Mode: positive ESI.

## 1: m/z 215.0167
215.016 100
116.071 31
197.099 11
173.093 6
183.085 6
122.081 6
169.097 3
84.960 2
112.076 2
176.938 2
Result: Reads as inorganic or metal-containing ion. This scan alone may not settle the call. RT = 0.5 min

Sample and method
Organism or sample type: Cucumis melo
MS platform: Q Exactive
Sample: treatment: Pseudomonas 3610; material: leaf 5
Dataset: bacterized plants
MassIVE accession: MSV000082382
